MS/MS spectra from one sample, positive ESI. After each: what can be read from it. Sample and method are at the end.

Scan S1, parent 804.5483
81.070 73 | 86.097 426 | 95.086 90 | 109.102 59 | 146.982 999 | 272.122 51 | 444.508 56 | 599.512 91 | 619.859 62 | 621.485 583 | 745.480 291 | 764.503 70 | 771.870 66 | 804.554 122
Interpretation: Fragment formulas: 745.480 C41H71NaO8P+, 146.982 C2H5NaO4P+, 95.086 C7H11+, 86.097 C5H12N+. Tentatively the lipid PC 36:4 (C44H80NO8P, [M+Na]+). Observed at 21.6 min.

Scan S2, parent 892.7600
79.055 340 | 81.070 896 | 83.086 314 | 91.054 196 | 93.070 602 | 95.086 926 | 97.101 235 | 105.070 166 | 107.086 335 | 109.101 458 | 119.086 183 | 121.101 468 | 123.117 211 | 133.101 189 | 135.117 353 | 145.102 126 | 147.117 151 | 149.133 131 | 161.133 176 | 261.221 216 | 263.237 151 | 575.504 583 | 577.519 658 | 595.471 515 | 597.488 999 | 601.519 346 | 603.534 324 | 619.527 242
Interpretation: By mass alone: 135.117 C10H15+, 121.101 C9H13+, 109.101 C8H13+, 107.086 C8H11+, 95.086 C7H11+, 93.070 C7H9+, 81.070 C6H9+, 79.055 C6H7+. Observed at 21.6 min.

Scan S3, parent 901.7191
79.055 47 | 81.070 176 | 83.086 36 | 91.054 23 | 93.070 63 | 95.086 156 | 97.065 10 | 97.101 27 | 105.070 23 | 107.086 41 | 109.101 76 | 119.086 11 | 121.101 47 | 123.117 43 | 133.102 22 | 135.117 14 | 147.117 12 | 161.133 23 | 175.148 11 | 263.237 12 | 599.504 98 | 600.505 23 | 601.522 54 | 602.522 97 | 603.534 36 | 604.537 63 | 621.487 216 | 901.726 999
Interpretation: Main product ions: 95.086 C7H11+, 81.070 C6H9+. Best ion formula, uncertain: C57H98NaO6+. Observed at 21.5 min.

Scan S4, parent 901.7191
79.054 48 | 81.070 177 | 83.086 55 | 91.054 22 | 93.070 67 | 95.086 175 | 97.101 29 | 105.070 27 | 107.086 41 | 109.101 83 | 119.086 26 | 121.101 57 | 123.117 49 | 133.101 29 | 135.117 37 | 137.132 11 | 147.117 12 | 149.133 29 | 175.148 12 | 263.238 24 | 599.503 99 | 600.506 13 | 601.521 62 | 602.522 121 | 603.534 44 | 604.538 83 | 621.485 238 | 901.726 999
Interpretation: Best ion formula, uncertain: C57H98NaO6+. Observed at 21.4 min.

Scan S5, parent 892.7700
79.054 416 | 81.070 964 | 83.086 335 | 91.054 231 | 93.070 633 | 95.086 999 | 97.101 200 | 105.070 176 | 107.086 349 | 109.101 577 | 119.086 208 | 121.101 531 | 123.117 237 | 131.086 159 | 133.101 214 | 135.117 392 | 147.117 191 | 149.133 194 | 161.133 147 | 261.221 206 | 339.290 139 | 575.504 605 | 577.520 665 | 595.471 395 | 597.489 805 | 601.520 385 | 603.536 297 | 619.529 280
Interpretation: By mass alone: 135.117 C10H15+, 121.101 C9H13+, 109.101 C8H13+, 107.086 C8H11+, 95.086 C7H11+, 93.070 C7H9+, 81.070 C6H9+, 79.054 C6H7+. Observed at 21.6 min.

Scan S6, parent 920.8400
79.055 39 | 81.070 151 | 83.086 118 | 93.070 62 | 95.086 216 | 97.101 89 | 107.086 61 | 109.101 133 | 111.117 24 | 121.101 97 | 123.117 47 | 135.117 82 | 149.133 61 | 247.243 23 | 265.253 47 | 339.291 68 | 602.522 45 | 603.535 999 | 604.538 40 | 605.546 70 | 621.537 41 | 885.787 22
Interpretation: By mass alone: 135.117 C10H15+, 121.101 C9H13+, 109.101 C8H13+, 97.101 C7H13+, 95.086 C7H11+, 93.070 C7H9+, 83.086 C6H11+, 81.070 C6H9+. Observed at 21.6 min.

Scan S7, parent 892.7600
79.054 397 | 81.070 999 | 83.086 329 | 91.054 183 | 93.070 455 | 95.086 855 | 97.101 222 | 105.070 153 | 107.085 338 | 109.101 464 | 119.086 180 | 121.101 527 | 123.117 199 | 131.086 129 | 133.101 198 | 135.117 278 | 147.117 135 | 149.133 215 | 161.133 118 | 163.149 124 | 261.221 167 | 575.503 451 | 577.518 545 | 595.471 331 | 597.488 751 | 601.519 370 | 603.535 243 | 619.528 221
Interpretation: By mass alone: 121.101 C9H13+, 109.101 C8H13+, 107.085 C8H11+, 95.086 C7H11+, 93.070 C7H9+, 83.086 C6H11+, 81.070 C6H9+, 79.054 C6H7+. Observed at 21.6 min.

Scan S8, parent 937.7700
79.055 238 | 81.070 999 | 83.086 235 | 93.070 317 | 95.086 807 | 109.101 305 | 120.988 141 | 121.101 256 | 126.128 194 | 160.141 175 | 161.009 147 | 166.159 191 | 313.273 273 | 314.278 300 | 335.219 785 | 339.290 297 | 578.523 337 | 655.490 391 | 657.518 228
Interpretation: By mass alone: 126.128 C8H16N+, 121.101 C9H13+, 109.101 C8H13+, 95.086 C7H11+, 93.070 C7H9+, 83.086 C6H11+, 81.070 C6H9+, 79.055 C6H7+. Observed at 21.5 min.

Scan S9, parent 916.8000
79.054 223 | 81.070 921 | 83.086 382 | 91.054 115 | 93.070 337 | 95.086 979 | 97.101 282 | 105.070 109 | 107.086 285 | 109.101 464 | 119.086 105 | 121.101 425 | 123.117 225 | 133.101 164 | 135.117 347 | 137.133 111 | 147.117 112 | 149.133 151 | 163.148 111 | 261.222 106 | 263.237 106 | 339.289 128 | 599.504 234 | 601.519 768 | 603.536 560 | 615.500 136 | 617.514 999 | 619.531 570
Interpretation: Assigned ions: 619.531 C39H71O5+, 617.514 C39H69O5+, 603.536 C39H71O4+, 601.519 C39H69O4+, 95.086 C7H11+, 81.070 C6H9+. Best ion formula, uncertain: C57H106NO7+. Observed at 21.6 min.

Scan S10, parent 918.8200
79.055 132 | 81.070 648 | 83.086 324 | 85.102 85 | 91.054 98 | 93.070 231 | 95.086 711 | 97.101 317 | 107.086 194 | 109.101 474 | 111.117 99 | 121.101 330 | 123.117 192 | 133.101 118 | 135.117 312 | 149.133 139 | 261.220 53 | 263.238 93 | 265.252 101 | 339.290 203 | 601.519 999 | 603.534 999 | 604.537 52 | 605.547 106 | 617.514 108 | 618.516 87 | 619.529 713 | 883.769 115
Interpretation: Best ion formula, uncertain: C57H108NO7+. This scan alone may not settle the call. Observed at 21.5 min.

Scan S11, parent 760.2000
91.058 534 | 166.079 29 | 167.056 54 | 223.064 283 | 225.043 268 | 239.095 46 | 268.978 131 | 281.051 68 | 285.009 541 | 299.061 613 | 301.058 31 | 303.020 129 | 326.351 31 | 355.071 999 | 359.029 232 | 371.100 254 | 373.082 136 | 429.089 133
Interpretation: Likely siloxane background ion. Observed at 21.5 min.

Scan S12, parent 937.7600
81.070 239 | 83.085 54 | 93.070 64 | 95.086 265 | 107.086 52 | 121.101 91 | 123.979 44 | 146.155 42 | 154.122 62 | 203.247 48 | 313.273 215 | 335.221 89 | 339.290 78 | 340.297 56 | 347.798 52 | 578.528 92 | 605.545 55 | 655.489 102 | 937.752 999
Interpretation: By mass alone: 146.155 C8H20NO+, 121.101 C9H13+, 107.086 C8H11+, 95.086 C7H11+, 93.070 C7H9+, 83.085 C6H11+, 81.070 C6H9+. Observed at 21.5 min.

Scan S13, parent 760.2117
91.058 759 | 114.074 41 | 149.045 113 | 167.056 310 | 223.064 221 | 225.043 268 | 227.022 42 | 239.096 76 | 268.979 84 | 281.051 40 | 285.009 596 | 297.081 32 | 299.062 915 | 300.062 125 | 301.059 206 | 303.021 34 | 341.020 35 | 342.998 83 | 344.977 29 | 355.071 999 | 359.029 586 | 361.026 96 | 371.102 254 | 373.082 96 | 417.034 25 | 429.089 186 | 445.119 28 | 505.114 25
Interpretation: Likely siloxane background ion. Observed at 21.4 min.

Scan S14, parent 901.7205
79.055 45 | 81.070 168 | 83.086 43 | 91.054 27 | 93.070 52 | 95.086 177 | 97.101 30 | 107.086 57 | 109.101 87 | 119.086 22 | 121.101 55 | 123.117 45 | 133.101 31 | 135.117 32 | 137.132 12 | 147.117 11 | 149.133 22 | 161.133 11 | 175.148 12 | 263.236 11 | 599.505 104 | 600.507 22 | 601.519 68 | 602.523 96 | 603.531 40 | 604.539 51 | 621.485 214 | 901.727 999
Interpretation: Fragment formulas: 121.101 C9H13+, 109.101 C8H13+, 107.086 C8H11+, 95.086 C7H11+, 93.070 C7H9+, 81.070 C6H9+. Best ion formula, uncertain: C57H98NaO6+. Observed at 21.6 min.

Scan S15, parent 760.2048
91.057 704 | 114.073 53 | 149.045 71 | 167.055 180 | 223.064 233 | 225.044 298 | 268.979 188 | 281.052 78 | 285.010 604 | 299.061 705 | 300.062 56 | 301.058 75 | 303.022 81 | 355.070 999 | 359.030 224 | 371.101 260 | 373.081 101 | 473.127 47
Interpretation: Likely siloxane background ion. Observed at 21.5 min.

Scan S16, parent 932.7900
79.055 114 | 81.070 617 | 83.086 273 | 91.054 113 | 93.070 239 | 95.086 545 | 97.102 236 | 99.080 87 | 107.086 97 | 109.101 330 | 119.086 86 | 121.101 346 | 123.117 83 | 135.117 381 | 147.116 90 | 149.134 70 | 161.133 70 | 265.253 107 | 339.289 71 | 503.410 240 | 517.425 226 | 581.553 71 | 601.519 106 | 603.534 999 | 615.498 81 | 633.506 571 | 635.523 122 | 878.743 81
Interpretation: Main product ions: 633.506 C39H69O6+, 603.534 C39H71O4+, 95.086 C7H11+, 81.070 C6H9+. Best ion formula, uncertain: C57H106NO8+. Observed at 21.4 min.

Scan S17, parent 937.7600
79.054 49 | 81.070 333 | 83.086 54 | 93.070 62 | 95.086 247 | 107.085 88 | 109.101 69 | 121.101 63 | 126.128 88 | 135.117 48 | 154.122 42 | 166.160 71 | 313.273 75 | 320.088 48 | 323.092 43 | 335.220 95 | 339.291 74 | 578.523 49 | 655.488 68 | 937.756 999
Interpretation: By mass alone: 166.160 C11H20N+, 126.128 C8H16N+, 121.101 C9H13+, 109.101 C8H13+, 107.085 C8H11+, 95.086 C7H11+, 93.070 C7H9+, 81.070 C6H9+. Observed at 21.5 min.

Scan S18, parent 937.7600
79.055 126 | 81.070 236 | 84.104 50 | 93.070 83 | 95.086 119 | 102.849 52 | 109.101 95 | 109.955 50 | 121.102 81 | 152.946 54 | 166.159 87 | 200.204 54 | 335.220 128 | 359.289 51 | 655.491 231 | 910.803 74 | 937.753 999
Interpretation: By mass alone: 166.159 C11H20N+, 121.102 C9H13+, 109.101 C8H13+, 95.086 C7H11+, 93.070 C7H9+, 81.070 C6H9+, 79.055 C6H7+. Observed at 21.4 min.

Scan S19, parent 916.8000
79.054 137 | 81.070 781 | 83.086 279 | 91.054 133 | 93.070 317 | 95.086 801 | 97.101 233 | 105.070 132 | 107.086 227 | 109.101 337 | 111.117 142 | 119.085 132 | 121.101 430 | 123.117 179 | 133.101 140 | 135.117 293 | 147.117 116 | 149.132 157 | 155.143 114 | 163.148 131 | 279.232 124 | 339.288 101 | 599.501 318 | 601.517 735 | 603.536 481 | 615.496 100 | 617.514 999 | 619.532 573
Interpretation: Peaks explained: 619.532 C39H71O5+, 617.514 C39H69O5+, 603.536 C39H71O4+, 601.517 C39H69O4+, 95.086 C7H11+, 81.070 C6H9+. Best ion formula, uncertain: C57H106NO7+. Observed at 21.5 min.

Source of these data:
Organism: Fusarium culmorum and Serratia plymuthica
Mass spectrometer: Q-Exactive
Study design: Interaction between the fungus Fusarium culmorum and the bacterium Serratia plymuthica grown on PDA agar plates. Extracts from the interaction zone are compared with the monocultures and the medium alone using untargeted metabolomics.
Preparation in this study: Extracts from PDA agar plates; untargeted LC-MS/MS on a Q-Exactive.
Medium: PDA agar
Treatment: co-culture interaction zone
Study: Fusarium - Serratia Interaction
Accession: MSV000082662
